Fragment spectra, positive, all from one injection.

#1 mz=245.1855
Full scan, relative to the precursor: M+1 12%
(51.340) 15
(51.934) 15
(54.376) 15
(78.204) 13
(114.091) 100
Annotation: The ion is C12H25N2O3+. This scan alone may not settle the call. Eluted at 5.6 min. CE 50.
Peak assignments: 114.091: C6H12NO+

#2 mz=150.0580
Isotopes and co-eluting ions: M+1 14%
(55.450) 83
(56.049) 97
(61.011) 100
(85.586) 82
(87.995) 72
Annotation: [M+H]+ of C5H11NO2S; a weak lead is Methionine, CSCCC(N)C(=O)O or something close to it. Some main peaks are unassigned, so the spectrum may be mixed. Eluted at 6.8 min. CE 50.

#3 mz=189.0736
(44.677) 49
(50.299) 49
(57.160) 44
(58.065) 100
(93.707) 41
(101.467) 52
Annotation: The ion is C11H10NO2+. The selected precursor is its M+1 isotope peak. The spectrum may be mixed. Eluted at 6.0 min. CE 50.

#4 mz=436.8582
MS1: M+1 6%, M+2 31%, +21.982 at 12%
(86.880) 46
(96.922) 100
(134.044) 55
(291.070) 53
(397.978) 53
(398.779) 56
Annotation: Likely inorganic or metal-containing ion. Eluted at 8.7 min. CE 50.

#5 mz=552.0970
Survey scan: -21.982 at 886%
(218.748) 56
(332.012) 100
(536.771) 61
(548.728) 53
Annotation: Likely inorganic or metal-containing ion. Eluted at 9.6 min. CE 50.

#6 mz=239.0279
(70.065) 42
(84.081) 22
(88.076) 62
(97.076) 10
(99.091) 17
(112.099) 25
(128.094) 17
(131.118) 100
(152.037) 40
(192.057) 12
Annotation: No confident formula. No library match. Eluted at 9.8 min. CE 50.

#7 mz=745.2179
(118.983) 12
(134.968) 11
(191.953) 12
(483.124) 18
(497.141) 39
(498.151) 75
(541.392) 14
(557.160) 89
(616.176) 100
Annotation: Neutral losses: C5H7NO3 to 616.176. Ranked ion formulas (unconfirmed): C33H37N4O16+ (80% of fragment height). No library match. The spectrum may be mixed. Eluted at 6.8 min. CE 50.

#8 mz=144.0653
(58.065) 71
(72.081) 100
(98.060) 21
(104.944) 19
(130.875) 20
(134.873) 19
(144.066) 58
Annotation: Ion C6H10NO3+, likely [M+H]+ of C6H9NO3; structure open. The spectrum may be mixed. Eluted at 8.2 min. CE 50.
Peak assignments: 58.065: C3H8N+ (C3H2O3 lost); 72.081: C4H10N+ (C2O3 lost); 98.060: C5H8NO+ (CH2O2 lost); 144.066: precursor
Possible structures for C6H9NO3 [M+H]+ (probability): Trimethadione, CN1C(=O)OC(C)(C)C1=O 22%; none of these 78%

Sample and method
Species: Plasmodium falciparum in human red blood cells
MS platform: Thermo Orbitrap Exploris 240
This injection: strain: PfD7-GFP; material: red blood cells; health: infected; treatment: vehicle (DMSO); time: 12 h; chromatography: HILIC; Atlantis Premier BEH Z-HILIC (100 x 2.1mm, 1.7um)
Dataset: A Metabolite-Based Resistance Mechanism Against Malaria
